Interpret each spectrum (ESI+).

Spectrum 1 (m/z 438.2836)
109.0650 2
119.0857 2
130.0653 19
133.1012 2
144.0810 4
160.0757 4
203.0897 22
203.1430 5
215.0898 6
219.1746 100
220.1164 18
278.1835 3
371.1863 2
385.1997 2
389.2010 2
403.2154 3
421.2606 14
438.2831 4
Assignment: Small ions: 130.0653 C9H8N+. Often a marker: 130.0653 (indole methylene); isomers are possible. No formula scored well. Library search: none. Retention time: 8.8 min.

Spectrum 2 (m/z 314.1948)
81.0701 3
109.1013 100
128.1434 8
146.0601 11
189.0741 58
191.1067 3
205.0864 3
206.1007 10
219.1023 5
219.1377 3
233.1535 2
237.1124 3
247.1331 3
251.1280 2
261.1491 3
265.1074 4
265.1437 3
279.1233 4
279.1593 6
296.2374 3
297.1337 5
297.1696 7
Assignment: Best ion formula, uncertain: C14H29NNaO5+. This ion alone may not settle the call. Retention time: 7.5 min.
Peak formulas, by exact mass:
189.0741 C6H14NaO5+
128.1434 C8H18N+
109.1013 C8H13+

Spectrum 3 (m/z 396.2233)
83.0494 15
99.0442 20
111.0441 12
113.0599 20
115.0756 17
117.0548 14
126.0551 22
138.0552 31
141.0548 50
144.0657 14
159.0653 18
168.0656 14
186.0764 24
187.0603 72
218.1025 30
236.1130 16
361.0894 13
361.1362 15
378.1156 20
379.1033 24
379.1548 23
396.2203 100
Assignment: Small ions: 168.0656 C8H10NO3+, 159.0653 C7H11O4+, 144.0657 C6H10NO3+, 141.0548 C7H9O3+, 138.0552 C7H8NO2+, 126.0551 C6H8NO2+, 117.0548 C5H9O3+, 115.0756 C6H11O2+, 113.0599 C6H9O2+, 111.0441 C6H7O2+, 99.0442 C5H7O2+, 83.0494 C5H7O+. No formula scored well. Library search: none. Retention time: 2.1 min.

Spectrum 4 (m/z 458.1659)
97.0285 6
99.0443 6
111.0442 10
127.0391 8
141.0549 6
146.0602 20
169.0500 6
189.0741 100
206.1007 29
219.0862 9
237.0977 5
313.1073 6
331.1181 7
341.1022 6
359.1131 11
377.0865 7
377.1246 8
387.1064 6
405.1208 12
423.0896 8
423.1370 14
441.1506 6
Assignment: Best ion formula, uncertain: C20H28NO11+. Retention time: 2.3 min.

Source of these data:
Source given for the study: environmental samples
Mass spectrometer: Q Exactive
Study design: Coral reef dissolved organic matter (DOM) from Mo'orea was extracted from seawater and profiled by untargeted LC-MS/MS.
Method: Q Exactive LC-MS/MS, PPL extract
Material: seawater DOM (PPL extract)
Setting: coral reef, Mo'orea
Title: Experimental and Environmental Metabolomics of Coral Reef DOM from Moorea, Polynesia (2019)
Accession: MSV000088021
